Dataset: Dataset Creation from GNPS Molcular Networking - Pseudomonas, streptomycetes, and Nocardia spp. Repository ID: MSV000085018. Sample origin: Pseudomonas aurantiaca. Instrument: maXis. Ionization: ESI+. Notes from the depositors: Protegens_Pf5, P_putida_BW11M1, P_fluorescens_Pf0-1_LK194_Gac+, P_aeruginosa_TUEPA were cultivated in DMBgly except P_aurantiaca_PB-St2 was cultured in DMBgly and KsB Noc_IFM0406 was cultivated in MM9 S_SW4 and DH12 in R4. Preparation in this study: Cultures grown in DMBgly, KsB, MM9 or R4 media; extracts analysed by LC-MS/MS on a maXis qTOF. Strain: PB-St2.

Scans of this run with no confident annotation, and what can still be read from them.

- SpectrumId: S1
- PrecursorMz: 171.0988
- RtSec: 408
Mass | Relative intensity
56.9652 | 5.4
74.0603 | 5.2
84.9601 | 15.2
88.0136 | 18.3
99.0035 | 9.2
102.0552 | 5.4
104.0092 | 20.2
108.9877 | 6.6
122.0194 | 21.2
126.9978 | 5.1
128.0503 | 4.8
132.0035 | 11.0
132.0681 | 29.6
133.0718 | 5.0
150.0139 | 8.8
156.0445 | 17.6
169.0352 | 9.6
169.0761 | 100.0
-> By mass alone: 102.0552 C4H8NO2+.

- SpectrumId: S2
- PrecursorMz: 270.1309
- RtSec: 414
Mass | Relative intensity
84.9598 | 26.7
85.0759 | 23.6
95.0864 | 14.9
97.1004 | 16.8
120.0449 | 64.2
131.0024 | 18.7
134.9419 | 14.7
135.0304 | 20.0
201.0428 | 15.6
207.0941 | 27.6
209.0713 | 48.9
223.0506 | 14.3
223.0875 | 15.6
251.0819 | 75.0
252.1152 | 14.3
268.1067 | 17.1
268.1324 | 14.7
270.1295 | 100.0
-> By mass alone: 97.1004 C7H13+, 95.0864 C7H11+, 85.0759 C4H9N2+.

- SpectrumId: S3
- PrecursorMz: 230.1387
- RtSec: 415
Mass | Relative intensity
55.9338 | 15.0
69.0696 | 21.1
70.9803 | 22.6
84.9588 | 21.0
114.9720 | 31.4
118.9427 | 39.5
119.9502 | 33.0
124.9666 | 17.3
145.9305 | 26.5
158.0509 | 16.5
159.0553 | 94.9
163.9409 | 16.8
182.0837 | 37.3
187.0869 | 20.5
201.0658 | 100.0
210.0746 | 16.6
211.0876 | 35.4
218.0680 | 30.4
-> By mass alone: 69.0696 C5H9+.

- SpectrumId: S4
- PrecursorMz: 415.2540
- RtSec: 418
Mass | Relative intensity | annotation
89.0597 | 100.0 | C4H9O2+
109.1025 | 6.4 | 
133.0870 | 18.1 | C6H13O3+
144.0807 | 7.2 | 
167.0390 | 6.4 | 
189.0603 | 6.1 | 
207.0685 | 7.3 | 
232.9340 | 6.1 | 
238.1037 | 11.9 | 
248.0611 | 10.1 | 
264.0302 | 6.1 | 
270.0283 | 6.0 | 
270.1301 | 31.9 | 
285.8574 | 7.8 | 
292.9037 | 7.8 | 
329.8432 | 7.4 | 
374.8766 | 7.0 | 
397.0997 | 7.2 | 
-> [M+H]+ of C18H38O10; best candidate, uncertain: Nonaethylene glycol, OCCOCCOCCOCCOCCOCCOCCOCCOCCO.
Possible structures for C18H38O10 [M+H]+ (probability): Nonaethylene glycol, OCCOCCOCCOCCOCCOCCOCCOCCOCCO 60%; not listed 40%

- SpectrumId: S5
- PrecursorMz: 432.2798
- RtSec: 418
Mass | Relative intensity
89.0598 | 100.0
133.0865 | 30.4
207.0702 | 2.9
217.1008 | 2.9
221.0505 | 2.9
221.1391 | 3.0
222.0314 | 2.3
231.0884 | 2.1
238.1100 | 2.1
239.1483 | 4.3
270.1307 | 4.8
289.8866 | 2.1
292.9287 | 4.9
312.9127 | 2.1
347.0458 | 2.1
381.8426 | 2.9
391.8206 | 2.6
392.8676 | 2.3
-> By mass alone: 133.0865 C6H13O3+, 89.0598 C4H9O2+. Often a marker: 133.0865 (polyethylene glycol unit), 89.0598 (polyethylene glycol unit); isomers are possible.

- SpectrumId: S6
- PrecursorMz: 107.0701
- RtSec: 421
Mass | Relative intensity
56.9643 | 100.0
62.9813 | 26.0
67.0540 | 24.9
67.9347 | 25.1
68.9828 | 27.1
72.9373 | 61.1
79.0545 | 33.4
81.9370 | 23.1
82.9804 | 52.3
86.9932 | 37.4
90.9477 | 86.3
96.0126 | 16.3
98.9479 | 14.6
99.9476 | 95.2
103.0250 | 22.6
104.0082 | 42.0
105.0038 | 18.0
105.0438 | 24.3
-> Best ion formula, uncertain: C4H11O3+. Some main peaks are unassigned, so the spectrum may be mixed.

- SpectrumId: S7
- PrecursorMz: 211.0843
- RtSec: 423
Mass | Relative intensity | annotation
84.9597 | 5.1 | 
167.0603 | 1.4 | 
169.0765 | 12.3 | C11H9N2+ (C2H2O lost)
170.0795 | 1.3 | 
185.0712 | 2.9 | C11H9N2O+ (C2H2 lost)
192.0684 | 1.5 | 
193.0763 | 45.0 | C13H9N2+ (H2O lost)
194.0791 | 7.1 | 
195.0920 | 13.8 | 
196.0951 | 1.3 | 
211.0868 | 100.0 | precursor
-> Tentatively 1-acetyl beta carboline, CC(=O)c1nccc2c1[nH]c1ccccc12 or a related isomer (C13H10N2O, [M+H]+).
Possible structures for C13H10N2O [M+H]+ (probability): 1-acetyl beta carboline, CC(=O)c1nccc2c1[nH]c1ccccc12 35%; 1-perimidin-4-ylideneethanol, CC(O)=c1ccc2cccc3ncnc1c23 7%; not listed 58%

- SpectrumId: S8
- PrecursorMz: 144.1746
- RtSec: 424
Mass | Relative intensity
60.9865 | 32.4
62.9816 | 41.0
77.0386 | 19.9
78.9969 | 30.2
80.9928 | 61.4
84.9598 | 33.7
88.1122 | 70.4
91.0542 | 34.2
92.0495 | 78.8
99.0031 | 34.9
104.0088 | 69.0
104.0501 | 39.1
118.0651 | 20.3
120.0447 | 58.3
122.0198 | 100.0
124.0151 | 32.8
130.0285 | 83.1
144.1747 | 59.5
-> Best ion formula, uncertain: C9H22N+. Some main peaks are unassigned, so the spectrum may be mixed.

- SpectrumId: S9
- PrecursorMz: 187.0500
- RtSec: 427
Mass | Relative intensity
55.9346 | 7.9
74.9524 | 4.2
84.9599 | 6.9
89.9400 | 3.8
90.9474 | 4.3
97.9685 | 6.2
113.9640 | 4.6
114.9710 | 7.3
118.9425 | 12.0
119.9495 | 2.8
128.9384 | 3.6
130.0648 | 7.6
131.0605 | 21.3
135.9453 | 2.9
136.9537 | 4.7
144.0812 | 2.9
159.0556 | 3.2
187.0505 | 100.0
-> Best ion formula, uncertain: C10H7N2O2+.

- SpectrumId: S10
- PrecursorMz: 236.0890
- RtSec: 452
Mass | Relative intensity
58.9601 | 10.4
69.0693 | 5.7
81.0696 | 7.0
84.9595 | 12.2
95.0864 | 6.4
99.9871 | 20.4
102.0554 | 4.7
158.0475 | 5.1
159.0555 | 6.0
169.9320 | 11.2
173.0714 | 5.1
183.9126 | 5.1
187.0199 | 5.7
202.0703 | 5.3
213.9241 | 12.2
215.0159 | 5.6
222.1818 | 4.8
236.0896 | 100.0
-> Ion formula C10H15NNaO4+; adduct and structure open. This ion alone may not settle the call.

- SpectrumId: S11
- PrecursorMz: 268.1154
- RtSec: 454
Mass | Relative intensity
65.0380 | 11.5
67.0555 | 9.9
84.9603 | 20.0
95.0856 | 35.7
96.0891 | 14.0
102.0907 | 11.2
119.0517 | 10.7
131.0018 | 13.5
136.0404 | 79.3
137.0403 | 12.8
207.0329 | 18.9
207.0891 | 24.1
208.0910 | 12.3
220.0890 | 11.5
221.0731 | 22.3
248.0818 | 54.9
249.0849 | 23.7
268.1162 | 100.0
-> Losses from the precursor: C8H13NO5 to 65.0380. By mass alone: 95.0856 C7H11+, 65.0380 C5H5+.

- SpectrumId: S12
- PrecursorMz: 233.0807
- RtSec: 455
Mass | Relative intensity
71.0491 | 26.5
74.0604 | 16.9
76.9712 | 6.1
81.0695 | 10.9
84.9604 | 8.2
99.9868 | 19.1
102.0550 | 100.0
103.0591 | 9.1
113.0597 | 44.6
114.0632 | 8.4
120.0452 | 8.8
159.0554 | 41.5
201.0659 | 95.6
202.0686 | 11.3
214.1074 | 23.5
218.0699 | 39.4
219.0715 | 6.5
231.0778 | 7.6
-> By mass alone: 102.0550 C4H8NO2+, 81.0695 C6H9+, 74.0604 C3H8NO+.

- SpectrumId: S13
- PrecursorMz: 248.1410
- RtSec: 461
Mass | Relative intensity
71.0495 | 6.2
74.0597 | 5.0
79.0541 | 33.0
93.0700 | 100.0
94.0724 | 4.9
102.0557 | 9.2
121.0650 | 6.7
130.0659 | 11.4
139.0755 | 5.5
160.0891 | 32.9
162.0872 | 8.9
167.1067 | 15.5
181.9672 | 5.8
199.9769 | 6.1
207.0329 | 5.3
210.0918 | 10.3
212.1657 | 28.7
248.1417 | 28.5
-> Losses from the precursor: HCl to 212.1657. By mass alone: 130.0659 C9H8N+, 102.0557 C4H8NO2+, 93.0700 C7H9+, 79.0541 C6H7+, 74.0597 C3H8NO+.

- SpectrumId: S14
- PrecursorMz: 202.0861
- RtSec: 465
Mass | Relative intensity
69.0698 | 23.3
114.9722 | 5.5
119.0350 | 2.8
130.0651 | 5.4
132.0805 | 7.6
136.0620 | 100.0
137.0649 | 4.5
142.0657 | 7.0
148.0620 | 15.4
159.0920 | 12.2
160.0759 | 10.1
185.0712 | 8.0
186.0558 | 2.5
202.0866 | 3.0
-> Best ion formula, uncertain: C12H12NO2+. Some main peaks are unassigned, so the spectrum may be mixed.

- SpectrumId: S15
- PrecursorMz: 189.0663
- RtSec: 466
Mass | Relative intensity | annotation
55.9336 | 2.0 | 
116.0498 | 11.2 | C8H6N+ (C2H3NO2 lost)
118.9434 | 5.4 | 
128.0499 | 5.1 | C9H6N+ (CH3NO2 lost)
142.0656 | 5.8 | 
144.0450 | 13.3 | C9H6NO+ (CH3NO lost)
170.0598 | 14.2 | 
171.0646 | 2.5 | 
172.0395 | 100.0 | C10H6NO2+ (NH3 lost)
173.0426 | 12.2 | 
-> Likely formula C10H8N2O2 ([M+H]+, ion C10H9N2O2+). This scan alone may not settle the call.

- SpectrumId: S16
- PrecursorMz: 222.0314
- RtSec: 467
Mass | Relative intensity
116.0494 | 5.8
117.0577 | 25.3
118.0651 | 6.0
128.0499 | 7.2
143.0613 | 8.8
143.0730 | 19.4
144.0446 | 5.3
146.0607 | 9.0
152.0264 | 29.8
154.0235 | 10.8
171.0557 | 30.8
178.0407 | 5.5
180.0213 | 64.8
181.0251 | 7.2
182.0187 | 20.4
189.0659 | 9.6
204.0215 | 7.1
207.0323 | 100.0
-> Likely formula C11H8ClNO2 ([M+H]+, ion C11H9ClNO2+). Some main peaks are unassigned, so the spectrum may be mixed.

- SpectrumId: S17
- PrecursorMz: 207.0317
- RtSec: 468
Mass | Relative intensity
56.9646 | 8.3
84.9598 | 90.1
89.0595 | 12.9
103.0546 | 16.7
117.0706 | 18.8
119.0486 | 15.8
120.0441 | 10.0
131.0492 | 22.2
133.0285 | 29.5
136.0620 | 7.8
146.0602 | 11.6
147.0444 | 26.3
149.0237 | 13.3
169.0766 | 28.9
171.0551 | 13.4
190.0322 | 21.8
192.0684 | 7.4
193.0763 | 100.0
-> Probably not a sample metabolite as such: calcium adduct ion, CaC7H9N3O2+.

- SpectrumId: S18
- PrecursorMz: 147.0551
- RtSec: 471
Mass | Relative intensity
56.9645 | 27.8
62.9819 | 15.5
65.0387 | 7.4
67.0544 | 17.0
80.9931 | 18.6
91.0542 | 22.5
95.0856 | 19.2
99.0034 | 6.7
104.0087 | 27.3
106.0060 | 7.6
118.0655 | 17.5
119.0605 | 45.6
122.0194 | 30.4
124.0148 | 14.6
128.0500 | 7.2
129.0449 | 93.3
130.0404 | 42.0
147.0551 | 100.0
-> Likely formula C8H6N2O ([M+H]+, ion C8H7N2O+).

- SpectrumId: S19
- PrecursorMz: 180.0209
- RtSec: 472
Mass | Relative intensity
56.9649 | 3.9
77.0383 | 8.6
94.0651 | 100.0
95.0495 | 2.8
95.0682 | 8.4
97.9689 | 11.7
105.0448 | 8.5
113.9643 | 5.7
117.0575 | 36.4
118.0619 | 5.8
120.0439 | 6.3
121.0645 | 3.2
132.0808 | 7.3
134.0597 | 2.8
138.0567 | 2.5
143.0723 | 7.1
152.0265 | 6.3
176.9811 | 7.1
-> Best ion formula, uncertain: C9H7ClNO+. May be an in-source fragment. Some main peaks are unassigned, so the spectrum may be mixed.

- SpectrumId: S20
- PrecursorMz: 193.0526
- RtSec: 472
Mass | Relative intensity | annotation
58.9608 | 8.4 | 
82.0138 | 11.2 | 
84.9611 | 10.2 | 
89.0592 | 22.1 | 
91.0545 | 19.0 | C7H7+ (C3H3ClN2 lost)
98.0969 | 10.5 | 
110.0094 | 8.9 | 
128.0190 | 11.8 | 
128.0496 | 12.1 | C9H6N+ (CH4ClN lost)
130.0664 | 10.1 | C9H8N+ (CH2ClN lost)
131.0734 | 14.9 | C9H9N+•
132.0447 | 10.8 | 
135.0448 | 7.9 | 
146.0607 | 12.0 | 
158.0842 | 100.0 | C10H10N2+•
159.0864 | 8.6 | 
166.0432 | 8.3 | 
193.0527 | 16.8 | precursor
-> Best ion formula, uncertain: C10H10ClN2+. May be an in-source fragment.

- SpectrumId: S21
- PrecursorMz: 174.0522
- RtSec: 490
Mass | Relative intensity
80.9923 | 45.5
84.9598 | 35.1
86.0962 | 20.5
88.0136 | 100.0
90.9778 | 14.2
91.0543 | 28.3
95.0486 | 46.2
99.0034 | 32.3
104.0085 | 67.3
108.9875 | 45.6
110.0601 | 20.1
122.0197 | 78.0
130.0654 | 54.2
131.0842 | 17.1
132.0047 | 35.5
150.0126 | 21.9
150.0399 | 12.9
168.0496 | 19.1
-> Ion formula C8H9NNaO2+; adduct and structure open. This ion alone may not settle the call. Some main peaks are unassigned, so the spectrum may be mixed.

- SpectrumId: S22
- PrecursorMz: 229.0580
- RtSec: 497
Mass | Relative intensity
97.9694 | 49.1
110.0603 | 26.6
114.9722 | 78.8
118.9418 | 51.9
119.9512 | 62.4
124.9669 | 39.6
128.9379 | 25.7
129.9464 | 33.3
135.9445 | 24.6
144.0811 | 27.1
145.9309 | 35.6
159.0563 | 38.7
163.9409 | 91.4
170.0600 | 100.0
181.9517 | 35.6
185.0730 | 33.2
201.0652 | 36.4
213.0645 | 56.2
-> Best ion formula, uncertain: C10H10N2NaO3+. This ion alone may not settle the call. Some main peaks are unassigned, so the spectrum may be mixed.

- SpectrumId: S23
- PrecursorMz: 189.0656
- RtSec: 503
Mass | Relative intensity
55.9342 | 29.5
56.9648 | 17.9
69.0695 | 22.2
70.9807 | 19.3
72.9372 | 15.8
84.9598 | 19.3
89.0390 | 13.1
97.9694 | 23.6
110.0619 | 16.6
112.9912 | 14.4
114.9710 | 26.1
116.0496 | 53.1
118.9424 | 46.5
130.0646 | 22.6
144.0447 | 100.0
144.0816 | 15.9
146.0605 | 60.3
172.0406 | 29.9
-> Likely formula C10H8N2O2 ([M+H]+, ion C10H9N2O2+).

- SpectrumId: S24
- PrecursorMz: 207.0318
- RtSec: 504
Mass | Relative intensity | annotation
84.9598 | 10.9 | 
116.0495 | 13.4 | C8H6N+ (C2H2ClNO lost)
118.0651 | 12.1 | C8H8N+ (C2ClNO lost)
120.0445 | 6.4 | C7H6NO+ (C3H2ClN lost)
143.0607 | 28.4 | C9H7N2+ (CHClO lost)
144.0447 | 100.0 | C9H6NO+ (CH2ClN lost)
145.0476 | 9.0 | 
161.0714 | 43.2 | 
162.0556 | 9.8 | 
162.0743 | 5.9 | 
164.0258 | 11.6 | C9H7ClN+ (HNCO lost)
169.0771 | 3.5 | 
171.0559 | 47.0 | C10H7N2O+ (HCl lost)
179.0376 | 14.1 | C9H8ClN2+ (CO lost)
181.0351 | 5.2 | 
190.0063 | 5.2 | C10H5ClNO+ (NH3 lost)
193.0765 | 12.5 | 
207.0325 | 6.6 | precursor
-> Likely formula C10H7ClN2O ([M+H]+, ion C10H8ClN2O+).

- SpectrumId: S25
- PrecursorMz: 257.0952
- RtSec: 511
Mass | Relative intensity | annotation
71.0858 | 7.1 | C5H11+ (C6H6N2O3S lost)
81.0711 | 5.6 | C6H9+ (C5H8N2O3S lost)
84.9599 | 6.2 | 
86.0598 | 9.4 | C4H8NO+ (C7H9NO2S lost)
102.0199 | 5.0 | 
141.0011 | 9.0 | C6H5O2S+ (C5H12N2O lost)
169.0325 | 9.0 | C8H9O2S+ (C3H8N2O lost)
178.1235 | 100.0 | C11H16NO+ (HNO2S lost)
179.1269 | 15.1 | 
197.1216 | 5.8 | 
210.0749 | 5.1 | 
211.0880 | 7.4 | 
213.0663 | 6.7 | 
217.0540 | 5.7 | 
229.0967 | 12.3 | 
234.9511 | 6.5 | 
240.1161 | 13.2 | 
241.0598 | 8.1 | 
-> Likely formula C11H16N2O3S ([M+H]+, ion C11H17N2O3S+).
